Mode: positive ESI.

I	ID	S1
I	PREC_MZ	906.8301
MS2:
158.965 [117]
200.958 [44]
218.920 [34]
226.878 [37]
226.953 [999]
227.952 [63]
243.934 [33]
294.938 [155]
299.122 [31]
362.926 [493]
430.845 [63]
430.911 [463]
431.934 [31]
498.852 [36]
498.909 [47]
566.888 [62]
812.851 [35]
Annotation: Reads as salt cluster ion (C13H13O26Na14+). It comes off at 590 s.

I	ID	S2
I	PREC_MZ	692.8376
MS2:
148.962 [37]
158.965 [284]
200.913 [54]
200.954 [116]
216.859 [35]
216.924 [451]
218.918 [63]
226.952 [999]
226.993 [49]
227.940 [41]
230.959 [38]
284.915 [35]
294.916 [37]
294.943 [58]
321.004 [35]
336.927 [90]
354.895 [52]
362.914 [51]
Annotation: Reads as inorganic or metal-containing ion. It comes off at 607 s.

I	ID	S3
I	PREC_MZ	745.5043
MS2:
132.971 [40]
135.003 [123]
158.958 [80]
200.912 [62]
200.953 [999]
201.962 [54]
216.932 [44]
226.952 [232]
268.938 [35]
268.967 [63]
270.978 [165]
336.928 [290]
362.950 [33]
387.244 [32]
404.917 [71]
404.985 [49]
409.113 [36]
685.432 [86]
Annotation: Ion formula probably C39H74N2O9P+. A better scan would help confirm this. It comes off at 591 s.
Assigned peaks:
  m/z 158.958 C3N2O4P+
  m/z 135.003 C2H3N2O5+

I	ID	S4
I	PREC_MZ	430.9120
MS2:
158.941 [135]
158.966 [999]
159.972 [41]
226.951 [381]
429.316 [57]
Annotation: Reads as inorganic or metal-containing ion. A better scan would help confirm this. It comes off at 603 s.

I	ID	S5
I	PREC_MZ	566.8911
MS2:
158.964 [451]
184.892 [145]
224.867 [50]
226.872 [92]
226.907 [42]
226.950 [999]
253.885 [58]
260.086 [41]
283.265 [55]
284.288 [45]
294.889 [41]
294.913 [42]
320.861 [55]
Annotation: Reads as salt cluster ion (C8H8O16Na9+). It comes off at 537 s.

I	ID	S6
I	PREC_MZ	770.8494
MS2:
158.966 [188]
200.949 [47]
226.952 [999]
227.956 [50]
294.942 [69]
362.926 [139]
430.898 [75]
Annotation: Reads as salt cluster ion (C11H7O18F6Na10+). It comes off at 604 s.

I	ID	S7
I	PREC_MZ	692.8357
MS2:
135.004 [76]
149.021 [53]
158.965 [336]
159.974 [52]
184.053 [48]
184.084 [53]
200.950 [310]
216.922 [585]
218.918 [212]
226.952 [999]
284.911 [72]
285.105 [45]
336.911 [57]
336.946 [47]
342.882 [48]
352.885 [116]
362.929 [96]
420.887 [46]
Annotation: Reads as inorganic or metal-containing ion. It comes off at 573 s.

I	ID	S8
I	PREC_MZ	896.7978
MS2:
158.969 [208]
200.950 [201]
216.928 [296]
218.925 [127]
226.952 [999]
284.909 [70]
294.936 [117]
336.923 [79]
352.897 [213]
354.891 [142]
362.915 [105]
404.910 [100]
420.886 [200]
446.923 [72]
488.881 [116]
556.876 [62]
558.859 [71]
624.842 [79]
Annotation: Reads as salt cluster ion (C12H12O24ClNa14+). A better scan would help confirm this. It comes off at 563 s.

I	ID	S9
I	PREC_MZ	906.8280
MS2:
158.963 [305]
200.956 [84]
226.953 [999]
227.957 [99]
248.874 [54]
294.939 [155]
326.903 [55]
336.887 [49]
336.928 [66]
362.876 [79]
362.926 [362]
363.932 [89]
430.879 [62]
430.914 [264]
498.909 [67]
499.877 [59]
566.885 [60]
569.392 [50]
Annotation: Reads as salt cluster ion (C13H13O26Na14+). It comes off at 565 s.

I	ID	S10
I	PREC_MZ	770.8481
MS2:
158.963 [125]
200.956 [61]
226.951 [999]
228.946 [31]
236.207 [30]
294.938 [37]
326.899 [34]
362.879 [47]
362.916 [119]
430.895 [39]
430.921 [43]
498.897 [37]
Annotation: Reads as salt cluster ion (C11H7O18F6Na10+). It comes off at 573 s.

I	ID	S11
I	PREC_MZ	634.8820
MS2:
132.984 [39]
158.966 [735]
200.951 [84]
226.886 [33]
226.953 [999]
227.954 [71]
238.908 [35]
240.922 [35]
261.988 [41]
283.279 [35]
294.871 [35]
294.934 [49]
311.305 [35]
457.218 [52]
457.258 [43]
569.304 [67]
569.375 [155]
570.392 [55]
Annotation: Reads as inorganic or metal-containing ion. It comes off at 563 s.

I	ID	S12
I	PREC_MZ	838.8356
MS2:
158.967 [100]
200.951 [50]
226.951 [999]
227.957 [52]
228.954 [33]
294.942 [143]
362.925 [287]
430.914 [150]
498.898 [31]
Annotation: Reads as salt cluster ion (C12H8O20F6Na11+). It comes off at 600 s.

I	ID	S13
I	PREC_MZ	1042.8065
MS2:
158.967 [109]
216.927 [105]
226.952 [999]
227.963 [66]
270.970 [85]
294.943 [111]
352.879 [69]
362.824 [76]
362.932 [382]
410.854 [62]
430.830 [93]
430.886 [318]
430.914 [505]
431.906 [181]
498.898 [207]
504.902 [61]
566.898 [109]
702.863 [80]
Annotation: Reads as salt cluster ion (C15H11O26F6Na14+). It comes off at 588 s.

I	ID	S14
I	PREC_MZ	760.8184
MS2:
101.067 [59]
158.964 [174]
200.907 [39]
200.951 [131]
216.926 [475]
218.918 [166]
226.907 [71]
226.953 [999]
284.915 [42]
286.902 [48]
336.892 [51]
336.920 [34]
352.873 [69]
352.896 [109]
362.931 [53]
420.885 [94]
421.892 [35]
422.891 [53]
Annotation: Reads as salt cluster ion (C10H10O20ClNa12+). It comes off at 594 s.

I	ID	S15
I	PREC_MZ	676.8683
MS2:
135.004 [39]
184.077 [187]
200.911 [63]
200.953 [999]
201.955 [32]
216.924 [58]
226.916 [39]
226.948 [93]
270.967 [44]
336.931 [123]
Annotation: Reads as inorganic or metal-containing ion. It comes off at 558 s.

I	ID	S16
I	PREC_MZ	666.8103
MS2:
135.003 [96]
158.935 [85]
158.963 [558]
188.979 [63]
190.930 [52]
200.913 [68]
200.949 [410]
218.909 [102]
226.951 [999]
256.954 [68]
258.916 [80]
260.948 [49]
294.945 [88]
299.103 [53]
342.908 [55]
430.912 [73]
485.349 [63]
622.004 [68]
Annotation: Reads as inorganic or metal-containing ion. It comes off at 609 s.

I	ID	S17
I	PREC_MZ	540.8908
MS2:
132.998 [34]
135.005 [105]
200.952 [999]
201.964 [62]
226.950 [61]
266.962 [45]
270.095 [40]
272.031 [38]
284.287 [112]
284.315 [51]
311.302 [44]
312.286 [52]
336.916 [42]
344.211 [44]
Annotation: Reads as inorganic or metal-containing ion. It comes off at 581 s.

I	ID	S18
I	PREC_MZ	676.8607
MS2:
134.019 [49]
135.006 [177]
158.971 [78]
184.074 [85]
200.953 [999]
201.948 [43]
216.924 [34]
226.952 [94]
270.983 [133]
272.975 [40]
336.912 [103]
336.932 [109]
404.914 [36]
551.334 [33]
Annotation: Reads as inorganic or metal-containing ion. It comes off at 594 s.

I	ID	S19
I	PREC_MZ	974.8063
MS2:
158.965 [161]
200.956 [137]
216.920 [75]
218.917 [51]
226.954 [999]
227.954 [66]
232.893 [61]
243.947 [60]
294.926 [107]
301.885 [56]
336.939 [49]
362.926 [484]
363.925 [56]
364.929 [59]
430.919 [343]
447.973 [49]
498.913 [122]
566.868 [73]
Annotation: Ion formula probably C63H108NO6+. A better scan would help confirm this. Some main peaks are unassigned, so the spectrum may be mixed. It comes off at 580 s.

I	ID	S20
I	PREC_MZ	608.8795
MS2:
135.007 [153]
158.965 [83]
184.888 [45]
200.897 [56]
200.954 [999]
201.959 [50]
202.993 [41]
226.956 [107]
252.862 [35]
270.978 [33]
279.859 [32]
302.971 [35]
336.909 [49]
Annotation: Reads as inorganic or metal-containing ion. It comes off at 556 s.

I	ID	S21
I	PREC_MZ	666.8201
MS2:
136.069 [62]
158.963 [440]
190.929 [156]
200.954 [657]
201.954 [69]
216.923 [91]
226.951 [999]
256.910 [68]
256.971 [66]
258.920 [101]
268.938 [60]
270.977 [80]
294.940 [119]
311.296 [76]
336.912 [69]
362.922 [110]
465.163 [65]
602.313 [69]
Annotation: Reads as inorganic or metal-containing ion. It comes off at 580 s.

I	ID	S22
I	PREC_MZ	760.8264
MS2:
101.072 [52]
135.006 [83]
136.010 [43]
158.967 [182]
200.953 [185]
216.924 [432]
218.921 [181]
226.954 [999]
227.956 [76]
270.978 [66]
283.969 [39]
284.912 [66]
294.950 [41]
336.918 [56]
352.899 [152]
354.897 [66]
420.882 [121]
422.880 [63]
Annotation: Reads as salt cluster ion (C10H10O20ClNa12+). It comes off at 595 s.

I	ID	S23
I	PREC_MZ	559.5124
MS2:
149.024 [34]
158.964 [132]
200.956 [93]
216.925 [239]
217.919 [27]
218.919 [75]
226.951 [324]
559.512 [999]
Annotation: Reads as inorganic or metal-containing ion. It comes off at 591 s.

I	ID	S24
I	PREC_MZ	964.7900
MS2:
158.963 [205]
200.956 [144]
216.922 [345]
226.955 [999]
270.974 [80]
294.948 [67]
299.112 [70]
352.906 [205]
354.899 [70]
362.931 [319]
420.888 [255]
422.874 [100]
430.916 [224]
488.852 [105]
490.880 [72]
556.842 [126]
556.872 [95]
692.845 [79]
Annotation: Reads as salt cluster ion (C13H13O26ClNa15+). A better scan would help confirm this. It comes off at 598 s.

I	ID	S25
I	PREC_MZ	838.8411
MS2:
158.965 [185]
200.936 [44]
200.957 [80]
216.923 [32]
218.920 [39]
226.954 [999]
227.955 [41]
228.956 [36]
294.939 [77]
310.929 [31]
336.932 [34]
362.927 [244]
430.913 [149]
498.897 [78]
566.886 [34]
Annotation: Reads as salt cluster ion (C12H8O20F6Na11+). It comes off at 565 s.

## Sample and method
Source given for the study: animalia
MS platform: maXis
Preparation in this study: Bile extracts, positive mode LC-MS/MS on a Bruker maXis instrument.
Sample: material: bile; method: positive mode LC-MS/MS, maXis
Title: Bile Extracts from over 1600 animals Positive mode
Keywords: Bile Acids, Animals, Bile Salts
